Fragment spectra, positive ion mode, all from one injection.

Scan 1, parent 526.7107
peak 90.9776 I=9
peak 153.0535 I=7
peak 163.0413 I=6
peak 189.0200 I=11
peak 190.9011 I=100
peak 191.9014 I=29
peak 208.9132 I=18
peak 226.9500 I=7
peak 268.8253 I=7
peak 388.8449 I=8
Likely inorganic or metal-containing ion. Estimated probability 0.65. Retention time: 9.3 min.

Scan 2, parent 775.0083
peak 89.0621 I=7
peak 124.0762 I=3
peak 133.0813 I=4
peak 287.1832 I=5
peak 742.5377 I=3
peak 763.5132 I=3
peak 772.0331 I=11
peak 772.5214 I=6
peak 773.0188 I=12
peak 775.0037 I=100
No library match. No confident formula. Small ions: 124.0762 C7H10NO+. Retention time: 7.9 min.

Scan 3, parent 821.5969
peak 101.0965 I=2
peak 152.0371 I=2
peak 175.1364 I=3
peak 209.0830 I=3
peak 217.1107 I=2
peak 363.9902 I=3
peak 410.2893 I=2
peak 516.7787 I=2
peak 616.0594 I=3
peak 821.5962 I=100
Tentative composition C42H86NaO13+. Another ion of the same compound would help confirm this. Retention time: 8.2 min.

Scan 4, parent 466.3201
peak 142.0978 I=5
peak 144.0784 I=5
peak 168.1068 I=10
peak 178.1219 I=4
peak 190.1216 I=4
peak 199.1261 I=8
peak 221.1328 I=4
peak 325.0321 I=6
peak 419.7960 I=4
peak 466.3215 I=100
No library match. No confident formula. Retention time: 8.1 min.

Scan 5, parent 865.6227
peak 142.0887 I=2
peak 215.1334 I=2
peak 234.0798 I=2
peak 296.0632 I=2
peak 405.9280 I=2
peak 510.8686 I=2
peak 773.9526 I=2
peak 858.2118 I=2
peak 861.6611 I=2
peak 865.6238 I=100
Tentative composition C44H90NaO14+. Another ion of the same compound would help confirm this. Retention time: 8.2 min.

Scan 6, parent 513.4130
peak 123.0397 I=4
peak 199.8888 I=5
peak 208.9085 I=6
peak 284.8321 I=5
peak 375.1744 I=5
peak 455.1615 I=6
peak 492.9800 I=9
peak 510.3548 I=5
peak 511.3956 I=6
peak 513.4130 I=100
Tentative composition C28H58NaO6+. Another ion of the same compound would help confirm this. Retention time: 8.4 min.

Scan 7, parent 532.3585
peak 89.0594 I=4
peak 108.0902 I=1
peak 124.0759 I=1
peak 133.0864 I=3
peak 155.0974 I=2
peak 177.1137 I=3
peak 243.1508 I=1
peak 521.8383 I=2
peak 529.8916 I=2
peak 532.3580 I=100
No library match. No confident formula. Small ions: 133.0864 C6H13O3+, 124.0759 C7H10NO+, 89.0594 C4H9O2+. Retention time: 8.1 min.

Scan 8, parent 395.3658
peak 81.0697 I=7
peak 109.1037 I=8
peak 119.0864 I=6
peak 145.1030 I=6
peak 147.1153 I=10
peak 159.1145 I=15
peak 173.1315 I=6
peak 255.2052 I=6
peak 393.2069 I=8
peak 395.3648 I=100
Composition C29H47+; not identified further. This scan alone may not settle the call. Retention time: 8.2 min.

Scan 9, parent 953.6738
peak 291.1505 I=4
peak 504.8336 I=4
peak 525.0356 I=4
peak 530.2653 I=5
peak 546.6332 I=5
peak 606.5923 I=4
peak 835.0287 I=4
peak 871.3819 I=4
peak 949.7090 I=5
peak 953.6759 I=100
Tentative composition C48H98NaO16+. Another ion of the same compound would help confirm this. Retention time: 8.1 min.

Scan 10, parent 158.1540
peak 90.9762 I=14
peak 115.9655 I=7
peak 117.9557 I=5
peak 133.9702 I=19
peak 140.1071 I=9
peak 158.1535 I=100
Composition C9H20NO+; not identified further. Retention time: 8.5 min.

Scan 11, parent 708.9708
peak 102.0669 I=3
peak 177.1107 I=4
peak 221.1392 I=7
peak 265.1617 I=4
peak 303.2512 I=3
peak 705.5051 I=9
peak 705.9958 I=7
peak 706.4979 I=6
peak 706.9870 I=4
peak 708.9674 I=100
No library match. No confident formula. Retention time: 7.9 min.

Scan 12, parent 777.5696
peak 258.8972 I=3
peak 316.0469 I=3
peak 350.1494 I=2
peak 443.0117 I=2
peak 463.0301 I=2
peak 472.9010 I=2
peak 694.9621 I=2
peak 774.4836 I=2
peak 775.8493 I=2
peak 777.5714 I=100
Tentative composition C40H82NaO12+. Another ion of the same compound would help confirm this. Retention time: 8.2 min.

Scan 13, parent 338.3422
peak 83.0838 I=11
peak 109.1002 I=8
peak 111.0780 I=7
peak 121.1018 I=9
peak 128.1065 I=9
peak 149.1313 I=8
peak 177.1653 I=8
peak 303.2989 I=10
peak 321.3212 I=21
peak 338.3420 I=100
Tentative composition C22H44NO+. Retention time: 8.2 min.

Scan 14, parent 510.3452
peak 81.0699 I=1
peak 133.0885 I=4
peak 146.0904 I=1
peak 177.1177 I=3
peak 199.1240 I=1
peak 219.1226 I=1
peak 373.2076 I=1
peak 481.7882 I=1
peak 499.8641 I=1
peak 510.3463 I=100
Tentative composition C25H54NO5P2+. This scan alone may not settle the call. Retention time: 8.1 min.

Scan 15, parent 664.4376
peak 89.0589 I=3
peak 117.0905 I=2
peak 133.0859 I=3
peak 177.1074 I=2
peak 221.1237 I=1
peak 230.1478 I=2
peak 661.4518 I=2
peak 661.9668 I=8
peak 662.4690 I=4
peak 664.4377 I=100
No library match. No confident formula. Small ions: 133.0859 C6H13O3+, 89.0589 C4H9O2+. Retention time: 8.0 min.

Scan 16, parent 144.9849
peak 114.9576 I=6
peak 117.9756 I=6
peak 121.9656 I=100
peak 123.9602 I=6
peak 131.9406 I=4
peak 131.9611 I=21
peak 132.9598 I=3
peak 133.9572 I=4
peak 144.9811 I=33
Likely inorganic or metal-containing ion. This scan alone may not settle the call. Estimated probability 0.70. Retention time: 9.3 min.

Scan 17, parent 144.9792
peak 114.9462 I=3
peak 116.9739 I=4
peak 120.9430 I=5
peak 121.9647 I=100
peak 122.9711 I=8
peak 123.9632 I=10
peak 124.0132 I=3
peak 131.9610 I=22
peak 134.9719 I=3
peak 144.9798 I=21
Likely inorganic or metal-containing ion. Estimated probability 0.80. Retention time: 9.8 min.

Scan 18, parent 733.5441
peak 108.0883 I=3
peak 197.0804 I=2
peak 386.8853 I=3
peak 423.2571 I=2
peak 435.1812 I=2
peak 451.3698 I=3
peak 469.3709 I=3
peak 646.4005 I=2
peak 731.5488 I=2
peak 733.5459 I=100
Tentative composition C38H78NaO11+. Another ion of the same compound would help confirm this. Retention time: 8.2 min.

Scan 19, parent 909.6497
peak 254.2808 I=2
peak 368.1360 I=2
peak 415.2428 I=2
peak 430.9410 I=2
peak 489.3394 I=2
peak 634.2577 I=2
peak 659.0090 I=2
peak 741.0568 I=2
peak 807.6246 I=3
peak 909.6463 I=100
Tentative composition C46H94NaO15+. Another ion of the same compound would help confirm this. Retention time: 8.1 min.

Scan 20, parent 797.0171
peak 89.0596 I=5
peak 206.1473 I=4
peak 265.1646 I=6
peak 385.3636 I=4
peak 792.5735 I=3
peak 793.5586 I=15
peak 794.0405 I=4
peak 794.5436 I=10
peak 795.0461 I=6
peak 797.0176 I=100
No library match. No confident formula. Small ions: 89.0596 C4H9O2+. Retention time: 7.8 min.

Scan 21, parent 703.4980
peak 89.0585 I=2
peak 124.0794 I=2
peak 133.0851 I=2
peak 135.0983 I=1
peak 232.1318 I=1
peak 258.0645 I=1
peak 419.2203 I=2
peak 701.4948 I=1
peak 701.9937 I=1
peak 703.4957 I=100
Tentative composition C36H72NaO11+. This scan alone may not settle the call. Retention time: 7.9 min.

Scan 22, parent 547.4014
peak 106.0356 I=8
peak 113.1326 I=10 "C8H17+"
peak 114.1374 I=8
peak 193.0110 I=26
peak 284.9014 I=7
peak 305.1371 I=100 "C17H21O5+"
peak 306.1451 I=10 "C17H22O5+•"
peak 323.1464 I=22
peak 324.1513 I=15
peak 520.2717 I=8
Tentatively Tris(2-ethylhexyl)trimellitate, CCCCC(CC)COC(=O)c1ccc(C(=O)OCC(CC)CCCC)c(C(=O)OCC(CC)CCCC)c1 or a related isomer (C33H54O6, [M+H]+). This scan alone may not settle the call. Estimated probability 0.54. Retention time: 9.6 min.
Chance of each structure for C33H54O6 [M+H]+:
Tris(2-ethylhexyl)trimellitate, CCCCC(CC)COC(=O)c1ccc(C(=O)OCC(CC)CCCC)c(C(=O)OCC(CC)CCCC)c1, p=19%
trioctyl benzene-1,2,4-tricarboxylate, CCCCCCCCOC(=O)c1ccc(C(=O)OCCCCCCCC)c(C(=O)OCCCCCCCC)c1, p=17%
tris(2-methylheptyl) benzene-1,2,4-tricarboxylate, CCCCCC(C)COC(=O)c1ccc(C(=O)OCC(C)CCCCC)c(C(=O)OCC(C)CCCCC)c1, p=5%
not listed, p=59%

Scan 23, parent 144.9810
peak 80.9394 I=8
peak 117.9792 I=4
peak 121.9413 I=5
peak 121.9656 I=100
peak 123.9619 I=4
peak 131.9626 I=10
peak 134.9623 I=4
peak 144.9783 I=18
Tentative composition C2H7ClO3P+. This scan alone may not settle the call. Much of the strong signal is not assigned to this ion. Retention time: 9.5 min.

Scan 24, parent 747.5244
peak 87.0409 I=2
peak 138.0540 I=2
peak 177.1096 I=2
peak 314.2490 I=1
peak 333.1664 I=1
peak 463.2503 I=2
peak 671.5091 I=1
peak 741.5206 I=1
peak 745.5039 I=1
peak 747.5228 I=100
Tentative composition C38H76NaO12+. This scan alone may not settle the call. Retention time: 7.9 min.

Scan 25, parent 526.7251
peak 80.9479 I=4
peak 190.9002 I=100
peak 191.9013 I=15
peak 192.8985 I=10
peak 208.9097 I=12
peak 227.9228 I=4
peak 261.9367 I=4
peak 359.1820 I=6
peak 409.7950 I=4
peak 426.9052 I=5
Likely inorganic or metal-containing ion. Estimated probability 0.80. Retention time: 9.3 min.

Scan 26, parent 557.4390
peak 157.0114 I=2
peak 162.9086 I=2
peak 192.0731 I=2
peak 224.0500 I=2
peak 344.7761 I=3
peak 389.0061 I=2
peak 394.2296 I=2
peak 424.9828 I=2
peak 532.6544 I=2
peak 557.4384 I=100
Tentative composition C30H62NaO7+. Another ion of the same compound would help confirm this. Retention time: 8.3 min.

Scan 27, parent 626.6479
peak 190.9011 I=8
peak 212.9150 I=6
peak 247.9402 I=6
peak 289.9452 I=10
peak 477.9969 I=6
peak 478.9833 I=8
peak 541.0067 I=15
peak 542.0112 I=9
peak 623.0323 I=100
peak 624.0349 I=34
Likely inorganic or metal-containing ion. Estimated probability 0.65. Retention time: 8.9 min.

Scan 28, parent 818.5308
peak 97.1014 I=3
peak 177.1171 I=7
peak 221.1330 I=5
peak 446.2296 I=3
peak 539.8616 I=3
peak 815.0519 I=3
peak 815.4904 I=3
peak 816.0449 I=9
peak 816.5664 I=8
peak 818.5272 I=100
Tentative composition C46H77NO9P+. This scan alone may not settle the call. Retention time: 7.8 min.

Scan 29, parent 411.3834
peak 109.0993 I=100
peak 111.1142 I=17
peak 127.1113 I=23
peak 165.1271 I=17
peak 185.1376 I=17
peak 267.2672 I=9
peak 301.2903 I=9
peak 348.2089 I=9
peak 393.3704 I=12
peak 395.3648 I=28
Tentative composition C26H51O3+. Much of the strong signal is not assigned to this ion. Retention time: 8.2 min.

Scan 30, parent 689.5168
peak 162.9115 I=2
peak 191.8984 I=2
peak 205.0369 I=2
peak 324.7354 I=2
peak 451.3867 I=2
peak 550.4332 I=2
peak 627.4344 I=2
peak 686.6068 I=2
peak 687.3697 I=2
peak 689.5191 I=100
Tentative composition C36H74NaO10+. Another ion of the same compound would help confirm this. Retention time: 8.3 min.
